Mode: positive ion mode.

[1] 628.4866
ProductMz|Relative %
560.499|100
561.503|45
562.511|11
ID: Best ion formula, uncertain: C37H67NNaO5+. Another ion of the same compound would help confirm this. Confidence 0.62. It comes off at 9.4 min.

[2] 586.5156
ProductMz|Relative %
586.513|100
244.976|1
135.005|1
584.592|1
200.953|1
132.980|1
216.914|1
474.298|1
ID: Best ion formula, uncertain: C38H68NO3+. A better scan would help confirm this. It comes off at 9.4 min.

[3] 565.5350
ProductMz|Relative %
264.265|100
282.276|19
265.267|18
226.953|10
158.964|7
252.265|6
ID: A weak lead: Cer 36:2;O2, C36H69NO3, [M+H]+. The selected precursor is its M+1 isotope peak. Confidence 0.90. It comes off at 9.5 min.

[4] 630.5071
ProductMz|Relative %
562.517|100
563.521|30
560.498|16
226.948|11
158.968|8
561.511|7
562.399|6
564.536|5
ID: Reads as inorganic or metal-containing ion. Confidence 0.80. It comes off at 9.6 min.

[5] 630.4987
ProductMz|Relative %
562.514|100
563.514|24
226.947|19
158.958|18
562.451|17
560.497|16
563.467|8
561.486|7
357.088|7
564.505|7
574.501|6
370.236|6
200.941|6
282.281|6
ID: Reads as inorganic or metal-containing ion. Confidence 0.80. It comes off at 9.6 min.

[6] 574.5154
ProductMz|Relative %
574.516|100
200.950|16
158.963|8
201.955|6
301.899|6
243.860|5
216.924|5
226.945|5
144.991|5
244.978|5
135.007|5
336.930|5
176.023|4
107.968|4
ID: Composition C35H69NNaO3+; not identified further. Another ion of the same compound would help confirm this. It comes off at 9.7 min.

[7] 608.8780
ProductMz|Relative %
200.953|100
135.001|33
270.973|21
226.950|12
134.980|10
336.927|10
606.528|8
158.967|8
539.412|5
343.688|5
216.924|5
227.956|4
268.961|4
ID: Reads as inorganic or metal-containing ion. Confidence 0.80. It comes off at 9.7 min.

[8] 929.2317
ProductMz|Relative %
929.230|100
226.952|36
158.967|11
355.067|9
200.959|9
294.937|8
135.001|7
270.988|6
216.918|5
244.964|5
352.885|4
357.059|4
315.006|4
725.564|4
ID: Reads as siloxane background ion. A better scan would help confirm this. Confidence 0.90. It comes off at 9.7 min.

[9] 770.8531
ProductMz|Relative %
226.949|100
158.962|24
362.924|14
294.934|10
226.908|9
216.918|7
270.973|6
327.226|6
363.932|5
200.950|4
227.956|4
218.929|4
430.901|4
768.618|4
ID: Probably not a sample metabolite as such: salt cluster ion, C11H7O18F6Na10+. A better scan would help confirm this. Confidence 0.83. It comes off at 9.7 min.

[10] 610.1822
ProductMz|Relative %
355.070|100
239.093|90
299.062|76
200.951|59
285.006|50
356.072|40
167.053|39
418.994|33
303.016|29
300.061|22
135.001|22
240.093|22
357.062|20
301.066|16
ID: Reads as siloxane background ion. Confidence 0.95. It comes off at 9.8 min.

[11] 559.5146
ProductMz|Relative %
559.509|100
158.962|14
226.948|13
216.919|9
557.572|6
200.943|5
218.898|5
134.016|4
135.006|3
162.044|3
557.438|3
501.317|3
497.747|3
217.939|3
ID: Reads as inorganic or metal-containing ion. A better scan would help confirm this. Confidence 0.78. It comes off at 9.8 min.

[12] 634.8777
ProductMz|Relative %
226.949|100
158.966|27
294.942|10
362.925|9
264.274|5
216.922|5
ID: Reads as inorganic or metal-containing ion. Confidence 0.80. It comes off at 9.8 min.

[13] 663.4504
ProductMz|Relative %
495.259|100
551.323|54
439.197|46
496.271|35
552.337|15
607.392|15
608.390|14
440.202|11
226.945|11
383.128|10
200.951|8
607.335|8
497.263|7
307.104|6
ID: Likely Tris(2,4-di-tert-butylphenyl)phosphate, CC(C)(C)c1ccc(OP(=O)(Oc2ccc(C(C)(C)C)cc2C(C)(C)C)Oc2ccc(C(C)(C)C)cc2C(C)(C)C)c(C(C)(C)C)c1 (C42H63O4P, [M+H]+). Class: Organic phosphoric acids and derivatives. Confidence 0.80. It comes off at 9.9 min.
Candidates for C42H63O4P [M+H]+, with the chance of each: Tris(2,4-di-tert-butylphenyl)phosphate, CC(C)(C)c1ccc(OP(=O)(Oc2ccc(C(C)(C)C)cc2C(C)(C)C)Oc2ccc(C(C)(C)C)cc2C(C)(C)C)c(C(C)(C)C)c1 0.80 | something else 0.20
Peak assignments: 551.323 = C34H48O4P+ | 495.259 = C30H40O4P+ | 439.197 = C26H32O4P+ | 307.104 = C16H20O4P+

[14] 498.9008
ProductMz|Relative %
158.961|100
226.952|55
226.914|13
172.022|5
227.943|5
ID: Reads as inorganic or metal-containing ion. A better scan would help confirm this. Confidence 0.75. It comes off at 9.9 min.

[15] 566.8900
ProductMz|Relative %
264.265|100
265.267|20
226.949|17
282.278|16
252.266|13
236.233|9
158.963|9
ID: Reads as inorganic or metal-containing ion. A better scan would help confirm this. Confidence 0.73. It comes off at 9.9 min.

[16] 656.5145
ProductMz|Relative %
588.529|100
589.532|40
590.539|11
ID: Reads as inorganic or metal-containing ion. Confidence 0.80. It comes off at 9.9 min.

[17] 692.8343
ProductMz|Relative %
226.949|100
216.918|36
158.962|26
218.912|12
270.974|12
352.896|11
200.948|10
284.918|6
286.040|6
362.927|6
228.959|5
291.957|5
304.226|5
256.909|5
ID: Reads as inorganic or metal-containing ion. Confidence 0.80. It comes off at 10.1 min.

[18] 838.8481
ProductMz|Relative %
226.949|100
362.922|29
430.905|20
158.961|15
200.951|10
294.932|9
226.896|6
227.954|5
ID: Probably not a sample metabolite as such: salt cluster ion, C12H8O20F6Na11+. Confidence 0.89. It comes off at 10.1 min.

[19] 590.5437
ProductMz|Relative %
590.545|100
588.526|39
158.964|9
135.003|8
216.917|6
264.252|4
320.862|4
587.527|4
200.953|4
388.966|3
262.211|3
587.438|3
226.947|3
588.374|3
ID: Reads as inorganic or metal-containing ion. A better scan would help confirm this. Confidence 0.78. It comes off at 10.1 min.

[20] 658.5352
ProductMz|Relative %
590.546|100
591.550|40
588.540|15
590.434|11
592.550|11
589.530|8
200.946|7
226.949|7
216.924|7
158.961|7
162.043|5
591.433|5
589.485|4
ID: Reads as inorganic or metal-containing ion. A better scan would help confirm this. Confidence 0.78. It comes off at 10.2 min.

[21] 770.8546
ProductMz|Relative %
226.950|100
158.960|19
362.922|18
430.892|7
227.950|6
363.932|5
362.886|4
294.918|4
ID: Probably not a sample metabolite as such: salt cluster ion, C11H7O18F6Na10+. Confidence 0.90. It comes off at 10.2 min.

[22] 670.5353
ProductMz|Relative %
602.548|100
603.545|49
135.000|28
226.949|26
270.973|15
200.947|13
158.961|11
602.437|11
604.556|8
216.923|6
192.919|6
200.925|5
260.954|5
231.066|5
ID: Reads as inorganic or metal-containing ion. A better scan would help confirm this. Confidence 0.78. It comes off at 10.2 min.

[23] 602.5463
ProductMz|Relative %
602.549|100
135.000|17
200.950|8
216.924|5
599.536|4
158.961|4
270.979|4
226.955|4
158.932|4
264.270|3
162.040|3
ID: Composition C37H73NNaO3+; not identified further. Another ion of the same compound would help confirm this. It comes off at 10.3 min.

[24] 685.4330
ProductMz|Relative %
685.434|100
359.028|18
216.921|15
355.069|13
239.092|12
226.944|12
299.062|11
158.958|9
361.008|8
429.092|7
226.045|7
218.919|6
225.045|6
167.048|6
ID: Reads as siloxane background ion. A better scan would help confirm this. Confidence 0.93. It comes off at 10.3 min.

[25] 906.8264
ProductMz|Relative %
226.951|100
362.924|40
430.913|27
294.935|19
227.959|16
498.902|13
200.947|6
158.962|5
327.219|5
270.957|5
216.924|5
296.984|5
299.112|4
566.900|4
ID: Probably not a sample metabolite as such: salt cluster ion, C13H13O26Na14+. Confidence 0.90. It comes off at 10.4 min.

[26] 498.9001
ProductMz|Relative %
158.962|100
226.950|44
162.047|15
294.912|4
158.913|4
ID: Reads as inorganic or metal-containing ion. Confidence 0.80. It comes off at 10.4 min.

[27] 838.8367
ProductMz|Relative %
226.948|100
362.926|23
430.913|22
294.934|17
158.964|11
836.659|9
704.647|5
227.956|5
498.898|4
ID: Probably not a sample metabolite as such: salt cluster ion, C12H8O20F6Na11+. Confidence 0.89. It comes off at 10.4 min.

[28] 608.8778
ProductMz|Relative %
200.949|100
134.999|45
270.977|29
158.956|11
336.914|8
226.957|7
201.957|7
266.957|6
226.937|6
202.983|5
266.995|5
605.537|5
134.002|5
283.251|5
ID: Reads as inorganic or metal-containing ion. Confidence 0.80. It comes off at 10.5 min.

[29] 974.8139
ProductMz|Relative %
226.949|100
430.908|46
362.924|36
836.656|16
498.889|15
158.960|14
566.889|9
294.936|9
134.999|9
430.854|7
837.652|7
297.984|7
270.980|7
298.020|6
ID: Probably not a sample metabolite as such: salt cluster ion, C14H14O28Na15+. Confidence 0.65. It comes off at 10.5 min.

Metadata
Source given for the study: animalia
MS platform: maXis
Preparation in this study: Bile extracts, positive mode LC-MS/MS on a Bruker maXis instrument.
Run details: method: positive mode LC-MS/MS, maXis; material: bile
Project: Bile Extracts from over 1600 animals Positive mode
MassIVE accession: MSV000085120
